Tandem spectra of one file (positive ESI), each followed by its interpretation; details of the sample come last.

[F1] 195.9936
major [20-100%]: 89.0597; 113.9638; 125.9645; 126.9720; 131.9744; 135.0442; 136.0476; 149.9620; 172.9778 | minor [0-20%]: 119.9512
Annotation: Reads as inorganic or metal-containing ion. Elutes at 7.3 min.

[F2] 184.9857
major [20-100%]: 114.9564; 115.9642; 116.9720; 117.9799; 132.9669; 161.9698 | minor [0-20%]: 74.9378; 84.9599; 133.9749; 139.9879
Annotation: Reads as inorganic or metal-containing ion. Elutes at 7.4 min.

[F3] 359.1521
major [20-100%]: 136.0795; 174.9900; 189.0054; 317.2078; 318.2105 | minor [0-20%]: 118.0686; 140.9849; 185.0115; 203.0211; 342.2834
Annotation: Reads as metal adduct ion. A better scan would help confirm this. Elutes at 7.4 min.

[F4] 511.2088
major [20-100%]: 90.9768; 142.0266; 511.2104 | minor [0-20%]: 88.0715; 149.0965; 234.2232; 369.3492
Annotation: Tentative composition C30H32NaO6+. A better scan would help confirm this. Elutes at 7.4 min.
Peak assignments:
  142.0266: C6H6O4+•
  149.0965: C10H13O+
  511.2104: C30H32NaO6+ (precursor)

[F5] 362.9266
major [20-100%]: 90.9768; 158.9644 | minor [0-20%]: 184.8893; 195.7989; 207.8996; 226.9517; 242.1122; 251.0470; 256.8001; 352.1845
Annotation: Probably not a sample metabolite as such: salt cluster ion, C5H5O10Na6+. Elutes at 7.5 min.

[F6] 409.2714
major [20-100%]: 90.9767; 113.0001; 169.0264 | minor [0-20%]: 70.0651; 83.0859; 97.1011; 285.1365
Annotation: Likely formula C20H41O6P ([M+H]+, ion C20H42O6P+). A better scan would help confirm this. Elutes at 7.5 min.
Peak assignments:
  83.0859: C6H11+
  97.1011: C7H13+
  113.0001: CH6O4P+
  169.0264: C4H10O5P+
Structure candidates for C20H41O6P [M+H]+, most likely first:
  CCCCCCCCCCCCCCCC1OCC(COP(=O)(O)OC)O1 (in silico) (0.15)
  other (0.85)

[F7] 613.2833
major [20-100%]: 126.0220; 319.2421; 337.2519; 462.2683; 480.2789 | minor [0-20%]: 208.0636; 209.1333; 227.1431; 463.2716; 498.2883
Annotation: Tentatively 3-Sulfocholyltaurine, CC(CCC(=O)NCCS(=O)(=O)O)C1CCC2C3C(O)CC4CC(OS(=O)(=O)O)CCC4(C)C3CC(O)C12C or a related isomer (C26H45NO10S2, [M+NH4]+). Class: Steroids and steroid derivatives. Elutes at 7.5 min.
Peak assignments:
  126.0220: C2H8NO3S+
  208.0636: C7H14NO4S+
  209.1333: C16H17+
  227.1431: C16H19O+
  462.2683: C22H40NO9+ (C4H9NOS2 lost)
Structure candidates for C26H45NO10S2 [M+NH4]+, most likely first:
  3-Sulfocholyltaurine, CC(CCC(=O)NCCS(=O)(=O)O)C1CCC2C3C(O)CC4CC(OS(=O)(=O)O)CCC4(C)C3CC(O)C12C (0.28)
  CC(CCC(=O)NCCS(=O)(=O)O)C1CCC2C3C(OS(=O)(=O)O)CC4CC(O)CCC4(C)C3CC(O)C12C (0.14)
  CC(CCC(=O)NCCS(=O)(=O)O)C1CCC2C3C(O)CC4CC(O)CCC4(C)C3CC(OS(=O)(=O)O)C12C (in silico) (0.03)
  other (0.55)

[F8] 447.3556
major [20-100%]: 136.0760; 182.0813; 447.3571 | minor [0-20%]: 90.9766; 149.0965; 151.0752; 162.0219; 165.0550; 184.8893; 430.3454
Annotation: Fragments with one fitting formula: 149.0965 C10H13O+, 136.0760 C8H10NO+. Elutes at 7.5 min.

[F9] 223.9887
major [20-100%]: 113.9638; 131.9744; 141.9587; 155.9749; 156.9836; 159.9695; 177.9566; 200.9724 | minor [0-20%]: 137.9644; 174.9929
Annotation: Reads as inorganic or metal-containing ion. Elutes at 7.5 min.

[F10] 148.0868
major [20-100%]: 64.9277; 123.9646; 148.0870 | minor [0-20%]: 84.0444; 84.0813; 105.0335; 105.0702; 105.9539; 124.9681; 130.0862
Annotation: Tentative composition C8H10N3+. A better scan would help confirm this. Some main peaks are unassigned, so the spectrum may be mixed. Elutes at 7.5 min.

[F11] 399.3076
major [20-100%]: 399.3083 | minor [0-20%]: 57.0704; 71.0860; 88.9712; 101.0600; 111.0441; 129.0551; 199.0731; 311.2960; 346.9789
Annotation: Tentatively 2-[2-[2-(2-tridecoxyethoxy)ethoxy]ethoxy]ethanol, CCCCCCCCCCCCCOCCOCCOCCOCCO or a related isomer (C21H44O5, [M+Na]+). This ion alone may not settle the call. Elutes at 7.5 min.
Peak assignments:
  57.0704: C4H9+
  71.0860: C5H11+
  101.0600: C5H9O2+
  111.0441: C6H7O2+
  129.0551: C6H9O3+
  311.2960: C20H39O2+ (CH5NaO3 lost)
  399.3083: C21H44NaO5+ (precursor)

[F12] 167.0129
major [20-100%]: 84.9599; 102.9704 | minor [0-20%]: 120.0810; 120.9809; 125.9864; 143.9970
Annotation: Reads as inorganic or metal-containing ion. Elutes at 7.5 min.

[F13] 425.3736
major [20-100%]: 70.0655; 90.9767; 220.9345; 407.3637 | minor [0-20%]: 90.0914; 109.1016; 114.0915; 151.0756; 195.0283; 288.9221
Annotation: Tentative composition C25H49N2O3+. Elutes at 7.6 min.
Peak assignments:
  70.0655: C4H8N+
  90.0914: C4H12NO+
  109.1016: C8H13+
  114.0915: C6H12NO+
  151.0756: C9H11O2+
  407.3637: C25H47N2O2+ (H2O lost)

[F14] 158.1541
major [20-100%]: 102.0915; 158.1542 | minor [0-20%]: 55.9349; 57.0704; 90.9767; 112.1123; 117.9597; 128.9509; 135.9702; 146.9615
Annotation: Likely formula C9H19NO ([M+H]+, ion C9H20NO+). A better scan would help confirm this. Elutes at 7.6 min.
Peak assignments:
  57.0704: C4H9+ (C5H11NO lost)
  102.0915: C5H12NO+ (C4H8 lost)
  112.1123: C7H14N+ (C2H6O lost)
  158.1542: C9H20NO+ (precursor)
Structure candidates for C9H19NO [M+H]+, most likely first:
  3-methyl-N-(2-methylpropyl)butanamide, CC(C)CNC(=O)CC(C)C (0.05)
  N-(2-methylpropyl)pentanamide, CCCCC(=O)NCC(C)C (0.05)
  N,N-dibutylformamide, CCCCN(C=O)CCCC (0.04)
  other (0.86)

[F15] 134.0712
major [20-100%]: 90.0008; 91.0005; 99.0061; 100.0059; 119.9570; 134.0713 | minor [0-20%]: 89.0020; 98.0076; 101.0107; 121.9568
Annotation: Tentative composition C7H8N3+. A better scan would help confirm this. Some main peaks are unassigned, so the spectrum may be mixed. Elutes at 7.6 min.

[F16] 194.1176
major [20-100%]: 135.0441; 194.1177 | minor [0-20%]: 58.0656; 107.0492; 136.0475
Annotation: [M]+ of C11H16NO2; best candidate, uncertain: (4-carboxyphenyl)methyl-trimethylazanium, C[N+](C)(C)Cc1ccc(C(=O)O)cc1. Elutes at 7.6 min.
Peak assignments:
  58.0656: C3H8N+ (C8H8O2 lost)
  107.0492: C7H7O+ (C4H9NO lost)
  135.0441: C8H7O2+ (C3H9N lost)
  194.1177: C11H16NO2+ (precursor)
Structure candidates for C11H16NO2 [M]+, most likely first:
  (4-carboxyphenyl)methyl-trimethylazanium, C[N+](C)(C)Cc1ccc(C(=O)O)cc1 (0.58)
  (3-carboxyphenyl)methyl-trimethylazanium, C[N+](C)(C)Cc1cccc(C(=O)O)c1 (0.06)
  other (0.36)

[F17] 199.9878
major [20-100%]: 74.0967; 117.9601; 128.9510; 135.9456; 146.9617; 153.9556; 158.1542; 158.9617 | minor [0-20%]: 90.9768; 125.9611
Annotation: Probably not a sample metabolite as such: iron adduct ion, FeC5H8N2O3+. Elutes at 7.7 min.

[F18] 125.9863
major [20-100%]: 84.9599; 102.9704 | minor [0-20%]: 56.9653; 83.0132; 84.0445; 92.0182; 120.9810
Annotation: Probably not a sample metabolite as such: calcium adduct ion, CaC3H4NO2+. Elutes at 7.7 min.

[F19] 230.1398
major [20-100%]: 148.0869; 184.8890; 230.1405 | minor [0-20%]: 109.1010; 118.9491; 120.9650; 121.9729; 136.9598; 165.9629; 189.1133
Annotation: Tentative composition C12H16N5+. This spectrum alone may not be enough to confirm it. Elutes at 7.7 min.

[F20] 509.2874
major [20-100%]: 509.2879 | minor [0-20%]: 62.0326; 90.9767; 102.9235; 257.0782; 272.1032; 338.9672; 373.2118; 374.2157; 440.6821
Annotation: Ion formula C29H42NaO6+; adduct and structure open. This ion alone may not settle the call. Elutes at 7.7 min.

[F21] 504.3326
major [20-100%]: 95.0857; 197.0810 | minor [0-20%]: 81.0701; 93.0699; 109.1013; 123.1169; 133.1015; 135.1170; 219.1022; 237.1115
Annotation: Likely formula C29H42O6 ([M+NH4]+, ion C29H46NO6+). Elutes at 7.7 min.
Peak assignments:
  81.0701: C6H9+
  93.0699: C7H9+
  95.0857: C7H11+
  109.1013: C8H13+
  123.1169: C9H15+
  133.1015: C10H13+
  135.1170: C10H15+
  197.0810: C10H13O4+
  219.1022: C13H15O3+
  237.1115: C13H17O4+

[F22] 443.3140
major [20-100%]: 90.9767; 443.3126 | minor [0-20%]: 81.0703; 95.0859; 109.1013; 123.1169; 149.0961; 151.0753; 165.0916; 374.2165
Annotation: Fragments with one fitting formula: 123.1169 C9H15+, 109.1013 C8H13+, 95.0859 C7H11+, 81.0703 C6H9+. Elutes at 7.7 min.

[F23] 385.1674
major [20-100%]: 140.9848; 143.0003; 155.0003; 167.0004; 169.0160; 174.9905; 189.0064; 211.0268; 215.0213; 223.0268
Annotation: Probably not a sample metabolite as such: nickel adduct ion, NiC14H35N2O4S+. Elutes at 7.7 min.

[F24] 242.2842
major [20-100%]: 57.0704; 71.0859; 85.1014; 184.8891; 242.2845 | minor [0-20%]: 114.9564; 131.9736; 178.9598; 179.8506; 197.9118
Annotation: Ion formula C16H36N+; adduct and structure open. Class: Organonitrogen compounds. A better scan would help confirm this. Elutes at 7.7 min.
Peak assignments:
  57.0704: C4H9+ (C12H27N lost)
  71.0859: C5H11+ (C11H25N lost)
  85.1014: C6H13+ (C10H23N lost)
  242.2845: C16H36N+ (precursor)

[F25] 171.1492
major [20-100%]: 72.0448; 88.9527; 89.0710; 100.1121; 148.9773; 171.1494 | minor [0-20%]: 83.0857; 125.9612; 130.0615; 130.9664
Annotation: Likely formula C9H18N2O ([M+H]+, ion C9H19N2O+). Elutes at 7.7 min.
Peak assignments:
  72.0448: C3H6NO+ (C6H13N lost)
  83.0857: C6H11+ (C3H8N2O lost)
  89.0710: C3H9N2O+ (C6H10 lost)
  100.1121: C6H14N+ (C3H5NO lost)
  171.1494: C9H19N2O+ (precursor)
Structure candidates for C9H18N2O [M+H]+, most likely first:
  3-Cyclohexyl-1,1-dimethylurea, CN(C)C(=O)NC1CCCCC1 (0.32)
  1-Cyclohexyl-3-ethylurea, CCNC(=O)NC1CCCCC1 (0.04)
  other (0.64)

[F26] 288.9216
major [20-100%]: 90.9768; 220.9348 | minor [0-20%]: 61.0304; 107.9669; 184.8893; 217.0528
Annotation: Reads as inorganic or metal-containing ion. Elutes at 7.7 min.

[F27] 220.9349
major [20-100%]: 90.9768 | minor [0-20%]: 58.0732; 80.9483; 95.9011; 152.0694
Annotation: Reads as inorganic or metal-containing ion. Elutes at 7.8 min.

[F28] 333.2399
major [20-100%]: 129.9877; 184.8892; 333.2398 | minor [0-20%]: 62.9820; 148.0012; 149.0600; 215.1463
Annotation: Tentative composition C19H34NaO3+. This ion alone may not settle the call. Elutes at 7.8 min.

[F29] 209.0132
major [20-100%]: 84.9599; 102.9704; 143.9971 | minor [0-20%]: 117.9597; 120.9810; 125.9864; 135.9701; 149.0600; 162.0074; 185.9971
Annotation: Reads as inorganic or metal-containing ion. Elutes at 7.8 min.

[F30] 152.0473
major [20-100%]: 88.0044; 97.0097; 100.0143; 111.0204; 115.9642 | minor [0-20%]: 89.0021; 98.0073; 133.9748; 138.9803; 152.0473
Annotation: Tentative composition C6H11KNO+. This ion alone may not settle the call. Some main peaks are unassigned, so the spectrum may be mixed. Elutes at 7.8 min.
